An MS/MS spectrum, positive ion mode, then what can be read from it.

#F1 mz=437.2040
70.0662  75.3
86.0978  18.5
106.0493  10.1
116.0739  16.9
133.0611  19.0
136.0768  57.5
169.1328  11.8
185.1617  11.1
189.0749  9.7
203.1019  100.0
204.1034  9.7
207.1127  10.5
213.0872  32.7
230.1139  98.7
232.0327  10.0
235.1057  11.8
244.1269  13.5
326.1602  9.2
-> C20H29N4O7+; most likely C20H28N4O7 as [M+H]+. No structure assigned. Class: Polypeptides. A better scan would help confirm this. (p = 0.88). Retention 56 s.
Fragment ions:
m/z 70.0662 C4H8N+
m/z 106.0493 C3H8NO3+
m/z 133.0611 C4H9N2O3+
m/z 136.0768 C8H10NO+
m/z 169.1328 C9H17N2O+
m/z 203.1019 C8H15N2O4+
m/z 207.1127 C11H15N2O2+
m/z 213.0872 C9H13N2O4+
m/z 230.1139 C9H16N3O4+
m/z 232.0327 C7H8N2O7+•
m/z 326.1602 C16H24NO6+

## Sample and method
Species: Pseudomonas aeruginosa
Mass spectrometer: maXis
Strain: PA14
Method: Bruker maXis LC-MS/MS
Title: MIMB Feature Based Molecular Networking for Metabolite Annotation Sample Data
